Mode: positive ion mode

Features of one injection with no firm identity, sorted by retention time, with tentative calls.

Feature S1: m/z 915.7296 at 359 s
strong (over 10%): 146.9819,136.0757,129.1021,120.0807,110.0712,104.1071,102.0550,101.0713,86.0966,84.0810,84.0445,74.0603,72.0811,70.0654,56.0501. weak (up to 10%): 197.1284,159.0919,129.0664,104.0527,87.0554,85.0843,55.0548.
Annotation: Low-mass fragments fit 159.0919 C10H11N2+, 136.0757 C8H10NO+, 129.1021 C6H13N2O+, 120.0807 C8H10N+, 110.0712 C5H8N3+, 104.1071 C5H14NO+, 102.0550 C4H8NO2+, 101.0713 C4H9N2O+, 86.0966 C5H12N+, 84.0810 C5H10N+, 84.0445 C4H6NO+, 74.0603 C3H8NO+, 72.0811 C4H10N+, 70.0654 C4H8N+, 56.0501 C3H6N+, 55.0548 C4H7+. No confident formula. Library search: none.

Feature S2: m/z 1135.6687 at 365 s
strong (over 10%): 568.3400,184.0735 [C5H15NO4P+],104.1070 [C5H14NO+],86.0965 [C5H12N+]. weak (up to 10%): 567.3261,550.3251,532.2498,531.2485,508.2514,507.2487,146.9820,124.9997,105.1103,60.0812.
Annotation: Probably LPC 22:6, C30H50NO7P, as [2M+H]+. Another ion of the same compound would help confirm this.

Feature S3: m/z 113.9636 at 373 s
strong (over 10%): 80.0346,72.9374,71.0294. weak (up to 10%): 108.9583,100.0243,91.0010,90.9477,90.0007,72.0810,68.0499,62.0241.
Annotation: Likely iron adduct ion: FeC2H4NO+. A better scan would help confirm this.

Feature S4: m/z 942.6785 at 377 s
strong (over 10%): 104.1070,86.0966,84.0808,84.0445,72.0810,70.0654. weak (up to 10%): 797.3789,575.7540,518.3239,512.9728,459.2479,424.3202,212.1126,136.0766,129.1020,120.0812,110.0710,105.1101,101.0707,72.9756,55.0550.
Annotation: Low-mass fragments fit 120.0812 C8H10N+, 110.0710 C5H8N3+, 104.1070 C5H14NO+, 86.0966 C5H12N+, 84.0808 C5H10N+, 84.0445 C4H6NO+, 72.0810 C4H10N+, 70.0654 C4H8N+. No confident formula. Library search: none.

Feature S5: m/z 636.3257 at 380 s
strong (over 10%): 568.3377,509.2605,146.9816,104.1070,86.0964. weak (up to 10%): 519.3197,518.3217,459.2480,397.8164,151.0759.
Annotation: Low-mass fragments fit 104.1070 C5H14NO+, 86.0964 C5H12N+. No confident formula. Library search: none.

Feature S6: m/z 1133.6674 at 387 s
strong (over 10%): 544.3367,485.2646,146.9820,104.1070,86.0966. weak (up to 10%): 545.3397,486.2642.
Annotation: Low-mass fragments fit 104.1070 C5H14NO+, 86.0966 C5H12N+. No confident formula. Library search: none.

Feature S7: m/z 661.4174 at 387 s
strong (over 10%): 544.3389,485.2643,146.9818 [C2H5NaO4P+],104.1070 [C5H14NO+],86.0965 [C5H12N+]. weak (up to 10%): 545.3434,486.2640,339.2902,184.0728,140.0684 [C5H11NNaO2+],105.1107.
Annotation: Ion formula probably C31H63N2NaO9P+. Another ion of the same compound would help confirm this.

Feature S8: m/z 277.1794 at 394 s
strong (over 10%): 277.1795 [C17H25O3+ (precursor)],235.1693 [C15H23O2+],213.9229,57.0704 [C4H9+]. weak (up to 10%): 258.2141,236.9395,236.1723,196.2110,179.1071 [C11H15O2+],165.0540,133.1013,119.0853,93.0702,91.0546,90.9767,53.9883.
Annotation: C17H25O3+; most likely C17H24O3 as [M+H]+. No structure assigned.
Structure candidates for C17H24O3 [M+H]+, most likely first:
  (2,6-ditert-butyl-4-formylphenyl) acetate, CC(=O)Oc1c(C(C)(C)C)cc(C=O)cc1C(C)(C)C: 28%
  (2,4-ditert-butyl-6-formylphenyl) acetate, CC(=O)Oc1c(C=O)cc(C(C)(C)C)cc1C(C)(C)C: 5%
  (3,6-ditert-butyl-2-formylphenyl) acetate, CC(=O)Oc1c(C(C)(C)C)ccc(C(C)(C)C)c1C=O: 3%
  CC(=O)OC=C1C=C(C(C)(C)C)C(=O)C(C(C)(C)C)=C1: 3%
  something else: 61%

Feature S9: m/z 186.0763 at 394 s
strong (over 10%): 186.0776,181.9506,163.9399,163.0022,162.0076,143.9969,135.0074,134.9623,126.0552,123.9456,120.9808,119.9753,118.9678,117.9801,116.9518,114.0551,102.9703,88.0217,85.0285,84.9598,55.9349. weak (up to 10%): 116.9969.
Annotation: Ion formula probably C8H12NO4+. Another ion of the same compound would help confirm this. Much of the strong signal is not assigned to this ion.

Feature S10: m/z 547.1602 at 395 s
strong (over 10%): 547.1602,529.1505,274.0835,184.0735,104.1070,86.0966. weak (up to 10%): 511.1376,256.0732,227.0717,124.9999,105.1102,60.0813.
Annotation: Neutral losses: H2O to 529.1505. Low-mass fragments fit 104.1070 C5H14NO+, 86.0966 C5H12N+. No confident formula. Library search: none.

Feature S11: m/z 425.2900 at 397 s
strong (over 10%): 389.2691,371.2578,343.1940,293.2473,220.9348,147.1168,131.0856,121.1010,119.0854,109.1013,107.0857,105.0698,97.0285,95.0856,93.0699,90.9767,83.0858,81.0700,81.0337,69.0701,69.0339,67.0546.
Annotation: Neutral losses: 2 H2O to 389.2691, 3 H2O to 371.2578, C5H8O4 to 293.2473. Low-mass fragments fit 147.1168 C11H15+, 131.0856 C10H11+, 121.1010 C9H13+, 119.0854 C9H11+, 109.1013 C8H13+, 107.0857 C8H11+, 105.0698 C8H9+, 97.0285 C5H5O2+, 95.0856 C7H11+, 93.0699 C7H9+, 83.0858 C6H11+, 81.0700 C6H9+, 81.0337 C5H5O+, 69.0701 C5H9+, 69.0339 C4H5O+, 67.0546 C5H7+. No confident formula. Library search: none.

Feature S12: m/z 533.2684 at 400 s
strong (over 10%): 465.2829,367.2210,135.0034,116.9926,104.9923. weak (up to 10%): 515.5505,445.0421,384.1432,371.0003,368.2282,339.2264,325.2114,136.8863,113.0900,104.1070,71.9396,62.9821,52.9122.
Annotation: Low-mass fragments fit 104.1070 C5H14NO+. Ranked ion formulas (unconfirmed): C27H42N4O3PS+ 0.15. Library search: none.

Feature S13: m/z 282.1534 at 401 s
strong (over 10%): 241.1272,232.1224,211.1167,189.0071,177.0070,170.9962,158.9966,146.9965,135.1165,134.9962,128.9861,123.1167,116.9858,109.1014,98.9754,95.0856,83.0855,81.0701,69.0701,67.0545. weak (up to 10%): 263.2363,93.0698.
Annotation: Low-mass fragments fit 135.1165 C10H15+, 123.1167 C9H15+, 109.1014 C8H13+, 95.0856 C7H11+, 93.0698 C7H9+, 83.0855 C6H11+, 81.0701 C6H9+, 69.0701 C5H9+, 67.0545 C5H7+. No confident formula. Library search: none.

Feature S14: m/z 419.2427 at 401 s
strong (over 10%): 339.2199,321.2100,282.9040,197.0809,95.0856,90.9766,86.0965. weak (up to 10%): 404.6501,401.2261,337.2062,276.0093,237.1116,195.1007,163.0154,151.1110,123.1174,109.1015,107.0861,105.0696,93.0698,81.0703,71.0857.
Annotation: Low-mass fragments fit 109.1015 C8H13+, 95.0856 C7H11+, 86.0965 C5H12N+, 81.0703 C6H9+. No confident formula. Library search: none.

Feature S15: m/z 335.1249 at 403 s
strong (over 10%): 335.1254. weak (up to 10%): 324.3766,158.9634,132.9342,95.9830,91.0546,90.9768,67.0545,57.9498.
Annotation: Ion formula probably C19H20NaO4+. A better scan would help confirm this.

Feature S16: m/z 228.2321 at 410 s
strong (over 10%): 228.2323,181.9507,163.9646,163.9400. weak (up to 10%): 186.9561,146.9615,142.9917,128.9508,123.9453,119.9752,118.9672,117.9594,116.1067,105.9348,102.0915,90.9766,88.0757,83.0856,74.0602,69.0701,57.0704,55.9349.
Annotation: Ion formula C14H30NO+; adduct and structure open.

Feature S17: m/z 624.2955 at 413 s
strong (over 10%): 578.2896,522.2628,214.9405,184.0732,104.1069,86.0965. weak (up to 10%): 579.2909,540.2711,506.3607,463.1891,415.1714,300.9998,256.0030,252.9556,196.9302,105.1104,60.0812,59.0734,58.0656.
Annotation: Neutral losses: CH2O2 to 578.2896. Low-mass fragments fit 104.1069 C5H14NO+, 86.0965 C5H12N+. No confident formula. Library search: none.

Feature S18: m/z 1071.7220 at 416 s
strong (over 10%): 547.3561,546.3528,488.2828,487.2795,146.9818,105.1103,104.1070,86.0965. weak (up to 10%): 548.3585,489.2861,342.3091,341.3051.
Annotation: Ion formula probably C52H108N2NaO14P2+. What was isolated is the M+2 isotope of that ion.

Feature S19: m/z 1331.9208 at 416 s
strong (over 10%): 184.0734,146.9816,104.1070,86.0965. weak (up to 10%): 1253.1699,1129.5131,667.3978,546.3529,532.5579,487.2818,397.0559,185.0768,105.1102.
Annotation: Low-mass fragments fit 104.1070 C5H14NO+, 86.0965 C5H12N+. No confident formula. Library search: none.

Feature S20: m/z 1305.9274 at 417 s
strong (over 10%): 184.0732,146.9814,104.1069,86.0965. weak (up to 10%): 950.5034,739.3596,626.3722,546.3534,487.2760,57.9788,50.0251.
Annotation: Low-mass fragments fit 104.1069 C5H14NO+, 86.0965 C5H12N+. No confident formula. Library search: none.

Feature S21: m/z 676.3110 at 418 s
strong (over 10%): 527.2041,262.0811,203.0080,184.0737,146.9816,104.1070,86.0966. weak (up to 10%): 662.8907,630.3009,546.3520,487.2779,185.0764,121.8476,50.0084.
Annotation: Low-mass fragments fit 104.1070 C5H14NO+, 86.0966 C5H12N+. No confident formula. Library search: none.

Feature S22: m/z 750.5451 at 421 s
strong (over 10%): 387.2894 [C25H39O3+],184.0733 [C5H15NO4P+],104.1069 [C5H14NO+],86.0966 [C5H12N+],81.0701 [C6H9+],71.0857 [C5H11+],67.0545 [C5H7+],57.0704 [C4H9+]. weak (up to 10%): 671.1061,615.3303,316.1039,218.0039,152.0914 [C5H14NO4+],135.1209,131.0859 [C10H11+],105.0704 [C8H9+],95.0854 [C7H11+],85.1011 [C6H13+],67.8907,57.0340 [C3H5O+].
Annotation: Ion formula probably C43H77NO7P+.
